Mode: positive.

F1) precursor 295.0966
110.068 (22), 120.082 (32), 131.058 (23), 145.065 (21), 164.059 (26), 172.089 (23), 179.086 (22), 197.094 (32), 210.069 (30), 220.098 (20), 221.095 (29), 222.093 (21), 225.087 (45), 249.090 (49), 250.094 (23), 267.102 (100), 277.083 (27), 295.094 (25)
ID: Precursor loses CO to 267.102, CH2O2 to 249.090, C2H2O3 to 221.095. Formula: undetermined. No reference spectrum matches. Retention 4.7 min.

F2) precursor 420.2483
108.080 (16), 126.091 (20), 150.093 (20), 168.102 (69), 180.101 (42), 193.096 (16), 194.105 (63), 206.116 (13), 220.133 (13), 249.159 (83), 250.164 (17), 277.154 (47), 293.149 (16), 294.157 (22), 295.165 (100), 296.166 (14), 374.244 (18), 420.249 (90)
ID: Precursor loses CH2O2 to 374.244. Ion formula probably C22H34N3O5+. Estimated probability 0.75. Retention 4.7 min.

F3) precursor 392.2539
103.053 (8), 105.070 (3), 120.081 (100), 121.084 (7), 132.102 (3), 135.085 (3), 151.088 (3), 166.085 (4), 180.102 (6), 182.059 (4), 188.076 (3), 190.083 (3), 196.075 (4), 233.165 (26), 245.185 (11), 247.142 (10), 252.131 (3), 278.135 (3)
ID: Main product ions: 233.165 C14H21N2O+, 120.081 C8H10N+. Ion C21H34N3O4+, likely [M+H]+ of C21H33N3O4; structure open. Estimated probability 0.86. Retention 4.7 min.
Ranked candidates for C21H33N3O4 [M+H]+: Phe-Ile-Ile, CCC(C)C(NC(=O)C(NC(=O)C(N)Cc1ccccc1)C(C)CC)C(=O)O: 0.32; Phe-Leu-Ile, CCC(C)C(NC(=O)C(CC(C)C)NC(=O)C(N)Cc1ccccc1)C(=O)O: 0.12; Phe-Leu-Leu, CC(C)CC(NC(=O)C(CC(C)C)NC(=O)C(N)Cc1ccccc1)C(=O)O: 0.09; Phe-Ile-Leu, CCC(C)C(NC(=O)C(N)Cc1ccccc1)C(=O)NC(CC(C)C)C(=O)O: 0.08; Ile-Phe-Leu, CCC(C)C(N)C(=O)NC(Cc1ccccc1)C(=O)NC(CC(C)C)C(=O)O: 0.03; not listed: 0.36

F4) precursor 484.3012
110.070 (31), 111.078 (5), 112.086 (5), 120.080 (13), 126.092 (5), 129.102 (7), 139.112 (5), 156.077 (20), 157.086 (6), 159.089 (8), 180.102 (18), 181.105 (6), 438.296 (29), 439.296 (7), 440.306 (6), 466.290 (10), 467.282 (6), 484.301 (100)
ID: Precursor loses H2O to 466.290, CH2O2 to 438.296. Formula candidates: C24H42N3O7+, score 0.22. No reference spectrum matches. Retention 4.8 min.

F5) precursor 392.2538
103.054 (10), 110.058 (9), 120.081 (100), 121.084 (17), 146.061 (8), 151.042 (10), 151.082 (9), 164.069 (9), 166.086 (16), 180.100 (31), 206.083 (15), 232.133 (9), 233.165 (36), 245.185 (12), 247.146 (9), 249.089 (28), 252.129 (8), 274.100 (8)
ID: Ion C21H34N3O4+, likely [M+H]+ of C21H33N3O4; structure open. A better scan would help confirm this. Estimated probability 0.80. Retention 4.8 min.
Ranked candidates for C21H33N3O4 [M+H]+: Phe-Ile-Ile, CCC(C)C(NC(=O)C(NC(=O)C(N)Cc1ccccc1)C(C)CC)C(=O)O: 0.19; Phe-Leu-Ile, CCC(C)C(NC(=O)C(CC(C)C)NC(=O)C(N)Cc1ccccc1)C(=O)O: 0.15; Phe-Leu-Leu, CC(C)CC(NC(=O)C(CC(C)C)NC(=O)C(N)Cc1ccccc1)C(=O)O: 0.09; Phe-Ile-Leu, CCC(C)C(NC(=O)C(N)Cc1ccccc1)C(=O)NC(CC(C)C)C(=O)O: 0.04; not listed: 0.53

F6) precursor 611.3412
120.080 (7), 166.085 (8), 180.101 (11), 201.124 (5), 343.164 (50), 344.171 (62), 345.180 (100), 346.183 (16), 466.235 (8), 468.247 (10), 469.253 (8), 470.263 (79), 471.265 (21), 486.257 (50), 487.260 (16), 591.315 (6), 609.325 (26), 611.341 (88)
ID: Assigned ions: 486.257 C26H36N3O6+, 470.263 C26H36N3O5+, 469.253 C30H33N2O3+, 468.247 C26H34N3O5+, 344.171 C16H26NO7+, 120.080 C8H10N+. Ion formula probably C33H47N4O7+. Estimated probability 0.64. Retention 4.8 min.

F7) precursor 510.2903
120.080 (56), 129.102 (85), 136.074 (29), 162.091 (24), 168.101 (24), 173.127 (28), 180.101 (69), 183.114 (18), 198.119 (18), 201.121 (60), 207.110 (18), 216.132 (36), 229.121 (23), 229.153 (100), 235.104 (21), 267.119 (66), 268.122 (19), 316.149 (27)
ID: Ion formula probably C27H44NO6S+. Another ion of the same compound would help confirm this. Estimated probability 0.54. Retention 4.8 min.

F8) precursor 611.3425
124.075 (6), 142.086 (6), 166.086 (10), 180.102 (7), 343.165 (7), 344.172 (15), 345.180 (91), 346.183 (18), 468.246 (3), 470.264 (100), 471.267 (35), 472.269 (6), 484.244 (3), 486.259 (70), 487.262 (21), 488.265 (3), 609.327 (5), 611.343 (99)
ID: Main product ions: 486.259 C26H36N3O6+, 470.264 C26H36N3O5+, 344.172 C16H26NO7+, 180.102 C10H14NO2+, 166.086 C9H12NO2+, 124.075 C7H10NO+. Ion formula probably C33H47N4O7+. Estimated probability 0.64. Retention 4.8 min.

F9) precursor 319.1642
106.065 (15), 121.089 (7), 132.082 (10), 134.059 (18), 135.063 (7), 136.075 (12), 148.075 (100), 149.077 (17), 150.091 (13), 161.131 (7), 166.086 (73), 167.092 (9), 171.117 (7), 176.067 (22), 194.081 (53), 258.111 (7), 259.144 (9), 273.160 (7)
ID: Fragments: 194.081 C10H12NO3+, 166.086 C9H12NO2+, 148.075 C9H10NO+. Ion C17H23N2O4+, likely [M+H]+ of C17H22N2O4; structure open. Estimated probability 0.84. Retention 4.8 min.

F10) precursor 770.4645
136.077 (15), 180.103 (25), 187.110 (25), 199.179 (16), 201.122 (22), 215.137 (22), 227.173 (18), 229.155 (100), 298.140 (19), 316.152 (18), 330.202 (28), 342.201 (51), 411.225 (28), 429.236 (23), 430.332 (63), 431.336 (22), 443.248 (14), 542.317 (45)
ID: Peaks explained: 229.155 C11H21N2O3+, 187.110 C8H15N2O3+, 180.103 C10H14NO2+, 136.077 C8H10NO+. Ion formula probably C36H64N7O11+. Estimated probability 0.69. Retention 4.9 min.

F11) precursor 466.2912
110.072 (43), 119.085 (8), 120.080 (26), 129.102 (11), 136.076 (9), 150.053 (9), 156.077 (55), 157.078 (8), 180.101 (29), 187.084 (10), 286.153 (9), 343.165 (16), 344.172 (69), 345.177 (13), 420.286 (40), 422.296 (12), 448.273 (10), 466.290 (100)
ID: Precursor loses CH2O2 to 420.286. Formula: undetermined. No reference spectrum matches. Retention 4.9 min.

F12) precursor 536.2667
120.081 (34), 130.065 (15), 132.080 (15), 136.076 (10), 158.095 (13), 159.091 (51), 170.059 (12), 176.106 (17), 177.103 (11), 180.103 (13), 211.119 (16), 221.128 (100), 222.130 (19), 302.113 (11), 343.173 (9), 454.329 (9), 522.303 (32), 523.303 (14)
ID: Formula: undetermined. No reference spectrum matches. Retention 4.9 min.

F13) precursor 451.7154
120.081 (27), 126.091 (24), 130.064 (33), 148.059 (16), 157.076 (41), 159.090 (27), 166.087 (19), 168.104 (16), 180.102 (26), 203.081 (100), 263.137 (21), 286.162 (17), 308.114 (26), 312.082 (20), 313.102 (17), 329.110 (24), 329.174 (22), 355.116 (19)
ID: Formula: undetermined. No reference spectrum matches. Retention 4.9 min.

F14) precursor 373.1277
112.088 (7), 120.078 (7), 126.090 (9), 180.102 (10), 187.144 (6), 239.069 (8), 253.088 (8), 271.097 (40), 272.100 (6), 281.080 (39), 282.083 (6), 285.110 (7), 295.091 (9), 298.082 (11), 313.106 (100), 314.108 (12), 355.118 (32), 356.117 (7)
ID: Precursor loses H2O to 355.118, C2H4O2 to 313.106. Ion formula probably C20H21O7+. Estimated probability 0.77. Retention 4.9 min.

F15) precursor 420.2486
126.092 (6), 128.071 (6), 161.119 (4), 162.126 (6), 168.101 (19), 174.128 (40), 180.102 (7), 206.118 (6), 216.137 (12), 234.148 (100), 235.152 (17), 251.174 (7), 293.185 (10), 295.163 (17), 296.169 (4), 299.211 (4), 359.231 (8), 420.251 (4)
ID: Fragment formulas: 295.163 C15H23N2O4+, 216.137 C14H18NO+, 174.128 C12H16N+, 168.101 C9H14NO2+. Ion formula probably C22H34N3O5+. Estimated probability 0.76. Retention 4.9 min.

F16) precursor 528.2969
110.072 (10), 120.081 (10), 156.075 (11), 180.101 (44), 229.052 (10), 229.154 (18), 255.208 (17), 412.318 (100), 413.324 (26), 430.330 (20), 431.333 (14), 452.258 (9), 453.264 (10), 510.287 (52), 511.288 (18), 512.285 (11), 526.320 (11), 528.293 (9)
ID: Precursor loses H2O to 510.287. Ion C27H46NO7S+, likely [M+H]+ of C27H45NO7S; structure open. A better scan would help confirm this. Estimated probability 0.76. Retention 5.0 min.

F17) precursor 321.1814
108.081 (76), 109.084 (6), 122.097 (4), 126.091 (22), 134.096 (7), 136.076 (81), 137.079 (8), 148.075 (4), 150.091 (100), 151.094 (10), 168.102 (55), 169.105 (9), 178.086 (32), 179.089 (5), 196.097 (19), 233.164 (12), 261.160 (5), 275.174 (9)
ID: Ion C17H25N2O4+, likely [M+H]+ of C17H24N2O4; structure open. Estimated probability 0.89. Retention 5.0 min.

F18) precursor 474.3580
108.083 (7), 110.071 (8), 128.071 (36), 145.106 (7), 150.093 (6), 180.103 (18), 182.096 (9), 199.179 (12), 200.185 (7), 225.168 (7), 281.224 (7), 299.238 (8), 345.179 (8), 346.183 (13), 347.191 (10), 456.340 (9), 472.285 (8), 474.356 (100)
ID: Ion formula probably C29H48NO4+. A better scan would help confirm this. Retention 5.0 min.

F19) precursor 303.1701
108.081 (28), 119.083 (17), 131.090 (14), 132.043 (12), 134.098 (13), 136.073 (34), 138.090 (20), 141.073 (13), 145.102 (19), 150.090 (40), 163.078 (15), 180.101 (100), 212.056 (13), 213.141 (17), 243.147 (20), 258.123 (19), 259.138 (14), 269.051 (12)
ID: Precursor loses C2H4O2 to 243.147. Ion C17H23N2O3+, likely [M+H]+ of C17H22N2O3; structure open. A better scan would help confirm this. Estimated probability 0.70. Retention 5.1 min.

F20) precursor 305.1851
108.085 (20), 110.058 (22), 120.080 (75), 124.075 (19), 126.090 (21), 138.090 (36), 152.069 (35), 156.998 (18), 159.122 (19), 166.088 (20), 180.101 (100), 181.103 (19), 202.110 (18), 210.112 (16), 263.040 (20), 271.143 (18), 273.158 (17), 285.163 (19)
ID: Precursor loses CH4O to 273.158. Ion formula probably C17H25N2O3+. A better scan would help confirm this. Estimated probability 0.71. Retention 5.1 min.

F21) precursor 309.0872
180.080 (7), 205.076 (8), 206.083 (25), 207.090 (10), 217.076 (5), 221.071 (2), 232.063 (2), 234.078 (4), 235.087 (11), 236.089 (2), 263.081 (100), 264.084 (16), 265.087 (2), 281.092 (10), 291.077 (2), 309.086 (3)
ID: Precursor loses CO to 281.092, CH2O2 to 263.081, C2H2O3 to 235.087. Likely Flazin, O=C(O)c1cc2c([nH]c3ccccc32)c(-c2ccc(CO)o2)n1 (C17H12N2O4, [M+H]+). Class: Harmala alkaloids. Estimated probability 0.81. Retention 5.2 min.
Ranked candidates for C17H12N2O4 [M+H]+: Flazin, O=C(O)c1cc2c([nH]c3ccccc32)c(-c2ccc(CO)o2)n1: 0.81; not listed: 0.19

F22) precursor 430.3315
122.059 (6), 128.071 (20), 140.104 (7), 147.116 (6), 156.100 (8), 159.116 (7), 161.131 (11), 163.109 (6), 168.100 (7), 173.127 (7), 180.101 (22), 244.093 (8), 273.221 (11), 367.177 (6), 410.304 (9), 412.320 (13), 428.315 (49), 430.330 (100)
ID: Precursor loses H2O to 412.320. Ion formula probably C27H44NO3+. Retention 5.3 min.

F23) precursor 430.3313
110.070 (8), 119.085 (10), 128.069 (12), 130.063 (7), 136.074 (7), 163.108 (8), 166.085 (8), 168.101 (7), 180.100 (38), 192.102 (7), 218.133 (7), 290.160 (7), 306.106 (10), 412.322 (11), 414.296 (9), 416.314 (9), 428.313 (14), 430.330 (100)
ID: Precursor loses H2O to 412.322. The ion is C27H44NO3+. A better scan would help confirm this. Retention 5.3 min.

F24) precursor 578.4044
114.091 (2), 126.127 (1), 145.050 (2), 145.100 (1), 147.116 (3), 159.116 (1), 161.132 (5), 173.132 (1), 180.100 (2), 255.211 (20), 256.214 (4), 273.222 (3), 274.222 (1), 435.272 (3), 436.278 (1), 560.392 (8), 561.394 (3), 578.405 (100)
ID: Precursor loses H2O to 560.392. [M+H]+ of C33H55NO7; a weak lead is CC1CCC2(NC1)OC1CC3C4CCC5CC(OC6OC(CO)C(O)C(O)C6O)CCC5(C)C4CCC3(C)C1C2C or something close to it. Class: Steroids and steroid derivatives. Estimated probability 0.70. Retention 5.3 min.
Ranked candidates for C33H55NO7 [M+H]+: CC1CCC2(NC1)OC1CC3C4CCC5CC(OC6OC(CO)C(O)C(O)C6O)CCC5(C)C4CCC3(C)C1C2C: 0.70; not listed: 0.30

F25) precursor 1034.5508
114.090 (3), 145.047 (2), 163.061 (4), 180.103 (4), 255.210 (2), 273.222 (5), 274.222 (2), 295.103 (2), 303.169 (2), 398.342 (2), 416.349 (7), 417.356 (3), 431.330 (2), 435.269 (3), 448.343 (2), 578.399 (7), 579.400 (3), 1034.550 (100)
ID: Peaks explained: 273.222 C19H29O+, 180.103 C10H14NO2+. [M+H]+ of C50H83NO21; a weak lead is Tomatine, CC1CCC2(NC1)OC1CC3C4CCC5CC(OC6OC(CO)C(OC7OC(CO)C(O)C(OC8OCC(O)C(O)C8O)C7OC7OC(CO)C(O)C(O)C7O)C(O)C6O)CCC5(C)C4CCC3(C)C1C2C or something close to it. Class: Steroids and steroid derivatives. Estimated probability 0.66. Retention 5.3 min.
Ranked candidates for C50H83NO21 [M+H]+: Tomatine, CC1CCC2(NC1)OC1CC3C4CCC5CC(OC6OC(CO)C(OC7OC(CO)C(O)C(OC8OCC(O)C(O)C8O)C7OC7OC(CO)C(O)C(O)C7O)C(O)C6O)CCC5(C)C4CCC3(C)C1C2C: 0.66; CC1CCC2(NC1)OC1CC3C4CCC5CC(OC6OC(CO)C(OC7OC(CO)C(OC8OCC(O)C(O)C8O)C(O)C7OC7OC(CO)C(O)C(O)C7O)C(O)C6O)CCC5(C)C4CCC3(C)C1C2C: 0.21; CC1CCC2(NC1)OC1CC3C4CCC5CC(OC6OC(CO)C(OC7OC(CO)C(O)C(OC8OCC(O)C(O)C8O)C7O)C(O)C6OC6OC(CO)C(O)C(O)C6O)CCC5(C)C4CCC3(C)C1C2C: 0.04; not listed: 0.09

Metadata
Organisms in the study include: Homo sapiens, Rattus norvegicus
Acquired on: maXis
Preparation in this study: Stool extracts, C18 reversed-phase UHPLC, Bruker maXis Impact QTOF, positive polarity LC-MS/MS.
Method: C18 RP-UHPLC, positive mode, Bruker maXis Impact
Material: stool
Title: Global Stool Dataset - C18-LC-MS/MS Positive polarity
Tags: Stool
